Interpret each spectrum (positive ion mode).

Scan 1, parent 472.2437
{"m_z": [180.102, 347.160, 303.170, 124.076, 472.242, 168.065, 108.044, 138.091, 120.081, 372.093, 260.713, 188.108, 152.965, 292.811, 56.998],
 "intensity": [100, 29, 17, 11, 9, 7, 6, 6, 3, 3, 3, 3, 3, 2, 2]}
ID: Best ion formula, uncertain: C25H34N3O6+. Another ion of the same compound would help confirm this. Eluted at 296 s.
Annotated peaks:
- 472.242 C25H34N3O6+ (precursor)
- 347.160 C18H23N2O5+
- 303.170 C17H23N2O3+
- 180.102 C10H14NO2+
- 168.065 C8H10NO3+
- 138.091 C8H12NO+
- 124.076 C7H10NO+
- 108.044 C6H6NO+

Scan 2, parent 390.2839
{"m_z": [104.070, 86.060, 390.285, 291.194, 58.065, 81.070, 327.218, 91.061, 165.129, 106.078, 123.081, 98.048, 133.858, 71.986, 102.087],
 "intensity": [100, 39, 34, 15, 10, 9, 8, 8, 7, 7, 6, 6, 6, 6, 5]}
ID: Best ion formula, uncertain: C20H40NO6+. A better scan would help confirm this. Eluted at 297 s.
Annotated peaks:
- 390.285 C20H40NO6+ (precursor)
- 291.194 C18H27O3+
- 104.070 C4H10NO2+
- 86.060 C4H8NO+
- 81.070 C6H9+
- 58.065 C3H8N+

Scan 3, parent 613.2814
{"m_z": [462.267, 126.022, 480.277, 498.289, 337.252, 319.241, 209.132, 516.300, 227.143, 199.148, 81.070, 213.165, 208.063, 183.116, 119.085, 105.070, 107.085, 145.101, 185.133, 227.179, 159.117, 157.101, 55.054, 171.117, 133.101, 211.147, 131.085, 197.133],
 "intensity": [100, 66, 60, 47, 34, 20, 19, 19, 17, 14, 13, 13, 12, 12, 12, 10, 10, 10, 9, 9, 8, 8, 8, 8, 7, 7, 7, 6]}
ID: Ion formula C26H49N2O10S2+; adduct and structure open. Eluted at 299 s.
Annotated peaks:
- 516.300 C26H46NO7S+
- 227.179 C17H23+
- 227.143 C16H19O+
- 211.147 C16H19+
- 208.063 C7H14NO4S+
- 199.148 C15H19+
- 197.133 C15H17+
- 185.133 C14H17+
- 183.116 C14H15+
- 171.117 C13H15+
- 159.117 C12H15+
- 157.101 C12H13+
- 145.101 C11H13+
- 133.101 C10H13+
- 131.085 C10H11+
- 126.022 C2H8NO3S+
- 119.085 C9H11+
- 107.085 C8H11+
- 105.070 C8H9+
- 81.070 C6H9+
- 55.054 C4H7+

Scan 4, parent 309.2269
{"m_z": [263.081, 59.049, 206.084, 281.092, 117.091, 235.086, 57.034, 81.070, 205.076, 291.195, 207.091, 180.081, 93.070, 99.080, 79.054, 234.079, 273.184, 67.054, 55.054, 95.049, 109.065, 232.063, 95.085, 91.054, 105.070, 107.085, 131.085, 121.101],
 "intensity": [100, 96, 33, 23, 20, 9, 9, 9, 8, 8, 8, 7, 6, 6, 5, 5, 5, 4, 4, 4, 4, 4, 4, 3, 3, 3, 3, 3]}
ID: Ion C15H33O6+, likely [M+H]+ of C15H32O6; structure open. Eluted at 299 s.

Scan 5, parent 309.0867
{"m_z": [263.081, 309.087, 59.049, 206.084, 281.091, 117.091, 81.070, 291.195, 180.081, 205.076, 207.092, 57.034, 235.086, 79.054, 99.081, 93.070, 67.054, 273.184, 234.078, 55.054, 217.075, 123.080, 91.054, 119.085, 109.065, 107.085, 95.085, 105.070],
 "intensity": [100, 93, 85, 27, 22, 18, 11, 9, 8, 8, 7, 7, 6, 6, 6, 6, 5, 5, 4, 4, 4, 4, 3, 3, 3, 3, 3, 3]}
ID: [M+H]+ of C17H12N2O4, probably Flazin, O=C(O)c1cc2c([nH]c3ccccc32)c(-c2ccc(CO)o2)n1. Eluted at 300 s.
Possible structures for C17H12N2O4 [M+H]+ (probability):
- Flazin, O=C(O)c1cc2c([nH]c3ccccc32)c(-c2ccc(CO)o2)n1, p=71%
- other, p=29%
Annotated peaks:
- 309.087 C17H13N2O4+ (precursor)
- 281.091 C16H13N2O3+
- 263.081 C16H11N2O2+
- 235.086 C15H11N2O+
- 207.092 C14H11N2+
- 206.084 C14H10N2+•
- 205.076 C14H9N2+
- 180.081 C13H10N+
- 79.054 C6H7+
- 67.054 C5H7+
- 57.034 C3H5O+

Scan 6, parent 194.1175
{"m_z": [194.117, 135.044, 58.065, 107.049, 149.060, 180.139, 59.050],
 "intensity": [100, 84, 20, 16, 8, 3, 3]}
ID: [M]+ of C11H16NO2; best candidate, uncertain: (4-carboxyphenyl)methyl-trimethylazanium, C[N+](C)(C)Cc1ccc(C(=O)O)cc1. Eluted at 302 s.
Possible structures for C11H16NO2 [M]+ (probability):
- (4-carboxyphenyl)methyl-trimethylazanium, C[N+](C)(C)Cc1ccc(C(=O)O)cc1, p=57%
- (3-carboxyphenyl)methyl-trimethylazanium, C[N+](C)(C)Cc1cccc(C(=O)O)c1, p=6%
- other, p=37%
Annotated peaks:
- 194.117 C11H16NO2+ (precursor)
- 149.060 C9H9O2+
- 135.044 C8H7O2+
- 107.049 C7H7O+
- 58.065 C3H8N+

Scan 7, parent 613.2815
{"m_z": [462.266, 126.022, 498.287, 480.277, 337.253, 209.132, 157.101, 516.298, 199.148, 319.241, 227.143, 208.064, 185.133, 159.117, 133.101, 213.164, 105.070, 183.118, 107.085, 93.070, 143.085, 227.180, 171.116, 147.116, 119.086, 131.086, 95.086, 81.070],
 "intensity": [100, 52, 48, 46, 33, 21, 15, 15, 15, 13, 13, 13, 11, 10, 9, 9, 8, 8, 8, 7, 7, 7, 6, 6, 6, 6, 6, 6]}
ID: Ion formula C26H49N2O10S2+; adduct and structure open. Eluted at 303 s.
Annotated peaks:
- 516.298 C26H46NO7S+
- 227.180 C17H23+
- 227.143 C16H19O+
- 213.164 C16H21+
- 208.064 C7H14NO4S+
- 199.148 C15H19+
- 185.133 C14H17+
- 183.118 C14H15+
- 171.116 C13H15+
- 159.117 C12H15+
- 157.101 C12H13+
- 147.116 C11H15+
- 143.085 C11H11+
- 133.101 C10H13+
- 131.086 C10H11+
- 126.022 C2H8NO3S+
- 119.086 C9H11+
- 107.085 C8H11+
- 105.070 C8H9+
- 95.086 C7H11+
- 93.070 C7H9+
- 81.070 C6H9+

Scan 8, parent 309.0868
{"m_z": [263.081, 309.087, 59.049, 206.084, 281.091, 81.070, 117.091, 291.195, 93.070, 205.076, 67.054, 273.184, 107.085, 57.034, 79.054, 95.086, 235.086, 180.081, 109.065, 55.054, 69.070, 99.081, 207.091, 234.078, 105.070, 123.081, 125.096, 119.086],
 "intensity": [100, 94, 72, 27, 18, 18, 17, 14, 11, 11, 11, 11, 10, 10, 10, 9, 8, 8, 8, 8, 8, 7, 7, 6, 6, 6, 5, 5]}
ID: [M+H]+ of C17H12N2O4, probably Flazin, O=C(O)c1cc2c([nH]c3ccccc32)c(-c2ccc(CO)o2)n1. Eluted at 304 s.
Possible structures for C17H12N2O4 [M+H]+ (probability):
- Flazin, O=C(O)c1cc2c([nH]c3ccccc32)c(-c2ccc(CO)o2)n1, p=71%
- other, p=29%
Annotated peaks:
- 309.087 C17H13N2O4+ (precursor)
- 281.091 C16H13N2O3+
- 263.081 C16H11N2O2+
- 235.086 C15H11N2O+
- 207.091 C14H11N2+
- 206.084 C14H10N2+•
- 205.076 C14H9N2+
- 180.081 C13H10N+
- 79.054 C6H7+
- 67.054 C5H7+
- 57.034 C3H5O+

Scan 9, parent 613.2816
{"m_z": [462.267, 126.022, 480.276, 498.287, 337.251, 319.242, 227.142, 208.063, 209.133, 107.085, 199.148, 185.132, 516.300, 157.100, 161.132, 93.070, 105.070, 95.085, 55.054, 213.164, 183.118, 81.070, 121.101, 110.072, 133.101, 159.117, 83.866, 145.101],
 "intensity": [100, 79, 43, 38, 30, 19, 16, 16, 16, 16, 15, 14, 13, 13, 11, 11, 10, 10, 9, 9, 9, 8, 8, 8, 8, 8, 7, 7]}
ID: Ion formula C26H49N2O10S2+; adduct and structure open. Likely class: Steroids and steroid derivatives. Eluted at 307 s.
Annotated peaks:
- 516.300 C26H46NO7S+
- 227.142 C16H19O+
- 213.164 C16H21+
- 209.133 C16H17+
- 208.063 C7H14NO4S+
- 199.148 C15H19+
- 185.132 C14H17+
- 161.132 C12H17+
- 159.117 C12H15+
- 157.100 C12H13+
- 145.101 C11H13+
- 133.101 C10H13+
- 126.022 C2H8NO3S+
- 121.101 C9H13+
- 107.085 C8H11+
- 105.070 C8H9+
- 95.085 C7H11+
- 93.070 C7H9+
- 81.070 C6H9+
- 55.054 C4H7+

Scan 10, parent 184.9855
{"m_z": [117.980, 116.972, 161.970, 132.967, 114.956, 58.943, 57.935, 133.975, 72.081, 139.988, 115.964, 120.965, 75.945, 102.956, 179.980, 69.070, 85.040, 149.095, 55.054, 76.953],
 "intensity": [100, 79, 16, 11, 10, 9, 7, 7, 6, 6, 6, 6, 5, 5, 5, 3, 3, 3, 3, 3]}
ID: Reads as inorganic or metal-containing ion. Eluted at 309 s.

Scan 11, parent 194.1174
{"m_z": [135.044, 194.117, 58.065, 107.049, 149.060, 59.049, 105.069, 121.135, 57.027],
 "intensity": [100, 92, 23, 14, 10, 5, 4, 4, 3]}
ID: [M]+ of C11H16NO2; best candidate, uncertain: (4-carboxyphenyl)methyl-trimethylazanium, C[N+](C)(C)Cc1ccc(C(=O)O)cc1. Eluted at 309 s.
Possible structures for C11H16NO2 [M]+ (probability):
- (4-carboxyphenyl)methyl-trimethylazanium, C[N+](C)(C)Cc1ccc(C(=O)O)cc1, p=57%
- (3-carboxyphenyl)methyl-trimethylazanium, C[N+](C)(C)Cc1cccc(C(=O)O)c1, p=6%
- other, p=37%
Annotated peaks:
- 194.117 C11H16NO2+ (precursor)
- 149.060 C9H9O2+
- 135.044 C8H7O2+
- 107.049 C7H7O+
- 59.049 C3H7O+
- 58.065 C3H8N+

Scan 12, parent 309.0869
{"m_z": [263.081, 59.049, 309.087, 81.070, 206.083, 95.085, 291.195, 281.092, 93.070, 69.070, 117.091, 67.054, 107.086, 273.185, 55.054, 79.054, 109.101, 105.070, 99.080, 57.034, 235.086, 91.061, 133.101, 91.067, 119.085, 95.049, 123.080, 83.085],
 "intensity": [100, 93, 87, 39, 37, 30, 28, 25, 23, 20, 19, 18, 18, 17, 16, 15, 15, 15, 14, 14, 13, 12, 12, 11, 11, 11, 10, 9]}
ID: [M+H]+ of C17H12N2O4; best candidate, uncertain: Flazin, O=C(O)c1cc2c([nH]c3ccccc32)c(-c2ccc(CO)o2)n1. Eluted at 309 s.

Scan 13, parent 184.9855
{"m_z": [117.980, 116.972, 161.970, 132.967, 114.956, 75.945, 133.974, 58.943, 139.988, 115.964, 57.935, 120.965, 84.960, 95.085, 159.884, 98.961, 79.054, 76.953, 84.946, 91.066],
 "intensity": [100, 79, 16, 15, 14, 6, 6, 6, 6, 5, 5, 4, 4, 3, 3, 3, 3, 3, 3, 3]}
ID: Reads as inorganic or metal-containing ion. Eluted at 316 s.

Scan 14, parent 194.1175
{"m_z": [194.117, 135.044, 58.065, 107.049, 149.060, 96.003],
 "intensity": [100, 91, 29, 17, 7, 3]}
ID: [M]+ of C11H16NO2; best candidate, uncertain: (4-carboxyphenyl)methyl-trimethylazanium, C[N+](C)(C)Cc1ccc(C(=O)O)cc1. Eluted at 318 s.
Possible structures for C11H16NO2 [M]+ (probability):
- (4-carboxyphenyl)methyl-trimethylazanium, C[N+](C)(C)Cc1ccc(C(=O)O)cc1, p=58%
- (3-carboxyphenyl)methyl-trimethylazanium, C[N+](C)(C)Cc1cccc(C(=O)O)c1, p=6%
- other, p=36%
Annotated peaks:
- 194.117 C11H16NO2+ (precursor)
- 149.060 C9H9O2+
- 135.044 C8H7O2+
- 107.049 C7H7O+
- 58.065 C3H8N+

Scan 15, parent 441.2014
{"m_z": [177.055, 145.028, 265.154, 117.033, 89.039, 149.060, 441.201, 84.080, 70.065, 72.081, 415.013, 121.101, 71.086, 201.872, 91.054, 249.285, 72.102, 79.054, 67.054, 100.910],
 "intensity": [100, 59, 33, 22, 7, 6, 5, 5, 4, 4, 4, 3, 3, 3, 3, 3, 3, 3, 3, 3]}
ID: [M+H]+ of C24H28N2O6, probably Diferuloyl putrescine, COc1cc(C=CC(=O)NCCCCNC(=O)C=Cc2ccc(O)c(OC)c2)ccc1O. Likely class: Cinnamic acids and derivatives. Eluted at 318 s.
Possible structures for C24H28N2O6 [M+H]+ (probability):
- Diferuloyl putrescine, COc1cc(C=CC(=O)NCCCCNC(=O)C=Cc2ccc(O)c(OC)c2)ccc1O, p=86%
- other, p=14%
Annotated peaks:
- 441.201 C24H29N2O6+ (precursor)
- 265.154 C14H21N2O3+ (piece *NCCCCNC(=O)C=Cc1ccc(O)c(OC)c1)
- 177.055 C10H9O3+ feruloyl acylium
- 149.060 C9H9O2+ (piece *C=Cc1ccc(O)c(OC)c1)
- 145.028 C9H5O2+
- 117.033 C8H5O+
- 89.039 C7H5+
- 84.080 C5H10N+

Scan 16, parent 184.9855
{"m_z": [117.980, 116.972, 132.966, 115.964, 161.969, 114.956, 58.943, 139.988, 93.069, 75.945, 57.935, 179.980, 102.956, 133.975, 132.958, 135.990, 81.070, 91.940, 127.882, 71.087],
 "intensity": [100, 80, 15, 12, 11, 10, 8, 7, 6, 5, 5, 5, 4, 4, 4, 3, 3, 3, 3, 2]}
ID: Reads as inorganic or metal-containing ion. Eluted at 322 s.

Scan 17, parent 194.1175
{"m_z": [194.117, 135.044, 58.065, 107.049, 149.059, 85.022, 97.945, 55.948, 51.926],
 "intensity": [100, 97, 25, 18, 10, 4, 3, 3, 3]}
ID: [M]+ of C11H16NO2; best candidate, uncertain: (4-carboxyphenyl)methyl-trimethylazanium, C[N+](C)(C)Cc1ccc(C(=O)O)cc1. Eluted at 322 s.
Possible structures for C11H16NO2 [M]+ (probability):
- (4-carboxyphenyl)methyl-trimethylazanium, C[N+](C)(C)Cc1ccc(C(=O)O)cc1, p=57%
- (3-carboxyphenyl)methyl-trimethylazanium, C[N+](C)(C)Cc1cccc(C(=O)O)c1, p=6%
- other, p=37%
Annotated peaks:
- 194.117 C11H16NO2+ (precursor)
- 149.059 C9H9O2+
- 135.044 C8H7O2+
- 107.049 C7H7O+
- 58.065 C3H8N+

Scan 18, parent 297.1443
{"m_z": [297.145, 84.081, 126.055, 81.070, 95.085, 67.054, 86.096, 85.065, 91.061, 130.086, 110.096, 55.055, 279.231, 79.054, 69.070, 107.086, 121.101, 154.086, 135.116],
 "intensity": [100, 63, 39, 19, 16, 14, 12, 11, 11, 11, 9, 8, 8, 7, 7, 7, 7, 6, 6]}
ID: Best ion formula, uncertain: C14H21N2O5+. Eluted at 323 s.
Possible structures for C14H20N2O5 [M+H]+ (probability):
- CC(=O)NC(CCCCn1ccc(=O)c(O)c1C)C(=O)O (in silico), p=9%
- CC(=O)NC(CCCCn1cc(O)c(=O)cc1C)C(=O)O (in silico), p=4%
- other, p=87%
Annotated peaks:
- 297.145 C14H21N2O5+ (precursor)
- 154.086 C8H12NO2+
- 135.116 C10H15+
- 130.086 C6H12NO2+
- 126.055 C6H8NO2+
- 121.101 C9H13+
- 110.096 C7H12N+
- 107.086 C8H11+
- 95.085 C7H11+
- 86.096 C5H12N+
- 85.065 C5H9O+
- 84.081 C5H10N+
- 81.070 C6H9+
- 79.054 C6H7+
- 69.070 C5H9+
- 67.054 C5H7+
- 55.055 C4H7+

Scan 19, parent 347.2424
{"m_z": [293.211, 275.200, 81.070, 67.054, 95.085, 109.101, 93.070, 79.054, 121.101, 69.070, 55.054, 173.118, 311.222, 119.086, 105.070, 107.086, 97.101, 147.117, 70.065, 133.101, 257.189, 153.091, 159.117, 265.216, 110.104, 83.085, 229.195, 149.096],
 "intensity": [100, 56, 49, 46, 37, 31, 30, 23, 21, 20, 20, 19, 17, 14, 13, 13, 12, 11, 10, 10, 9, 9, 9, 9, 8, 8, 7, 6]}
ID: Neutral losses: 2 H2O to 311.222, 3 H2O to 293.211. Fragments with one fitting formula: 147.117 C11H15+, 133.101 C10H13+, 121.101 C9H13+, 119.086 C9H11+, 109.101 C8H13+, 107.086 C8H11+, 105.070 C8H9+, 97.101 C7H13+, 95.085 C7H11+, 93.070 C7H9+, 83.085 C6H11+, 81.070 C6H9+, 79.054 C6H7+, 70.065 C4H8N+, 69.070 C5H9+, 67.054 C5H7+, 55.054 C4H7+. Formula: undetermined. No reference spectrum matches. Eluted at 323 s.

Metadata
Organism: Mus musculus
Mass spectrometer: Q Exactive
Preparation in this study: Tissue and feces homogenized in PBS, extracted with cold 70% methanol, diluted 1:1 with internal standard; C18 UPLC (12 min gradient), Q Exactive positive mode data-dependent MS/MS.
Genotype: heterozygous Baat knockout
Material: feces
Extract: 70% methanol
Dataset: BAAT knockout mouse metabolome
